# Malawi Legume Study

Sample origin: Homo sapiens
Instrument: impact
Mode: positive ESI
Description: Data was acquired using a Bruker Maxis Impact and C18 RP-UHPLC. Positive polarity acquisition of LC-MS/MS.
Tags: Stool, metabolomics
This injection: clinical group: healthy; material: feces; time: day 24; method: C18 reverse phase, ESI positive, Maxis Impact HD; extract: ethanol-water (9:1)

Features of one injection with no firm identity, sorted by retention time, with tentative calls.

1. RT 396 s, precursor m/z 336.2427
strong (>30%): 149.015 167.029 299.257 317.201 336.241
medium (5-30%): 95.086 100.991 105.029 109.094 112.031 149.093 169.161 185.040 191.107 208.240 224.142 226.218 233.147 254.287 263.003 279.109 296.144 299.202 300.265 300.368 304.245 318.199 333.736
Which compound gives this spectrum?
Precursor loses HCl to 300.265. Low-mass fragments fit 95.086 C7H11+. Formula: undetermined. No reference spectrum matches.

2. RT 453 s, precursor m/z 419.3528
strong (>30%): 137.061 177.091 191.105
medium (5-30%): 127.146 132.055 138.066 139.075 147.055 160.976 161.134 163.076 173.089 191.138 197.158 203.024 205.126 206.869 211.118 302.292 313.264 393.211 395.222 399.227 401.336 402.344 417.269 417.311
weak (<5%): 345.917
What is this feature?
Candidate ion formulas, none certain: C27H47O3+ (score 0.72, explains 42%). If C27H47O3+: peaks explained: 191.105 C12H15O2+, 177.091 C11H13O2+, 163.076 C10H11O2+, 139.075 C8H11O2+, 137.061 C8H9O2+. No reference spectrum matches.

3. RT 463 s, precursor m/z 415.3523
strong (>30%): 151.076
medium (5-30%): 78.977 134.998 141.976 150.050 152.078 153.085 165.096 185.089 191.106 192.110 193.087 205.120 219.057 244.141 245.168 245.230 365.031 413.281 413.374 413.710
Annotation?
Candidate ion formulas, none certain: C23H47N2O4+ (score 0.25, explains 44%). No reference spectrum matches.

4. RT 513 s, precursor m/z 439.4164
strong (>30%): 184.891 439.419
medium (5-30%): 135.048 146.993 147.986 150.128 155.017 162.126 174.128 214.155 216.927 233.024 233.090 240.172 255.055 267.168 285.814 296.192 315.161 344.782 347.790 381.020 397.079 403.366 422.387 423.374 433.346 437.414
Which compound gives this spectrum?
Precursor loses NH3 to 422.387. Low-mass fragments fit 174.128 C12H16N+, 150.128 C10H16N+. Formula: undetermined. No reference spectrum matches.
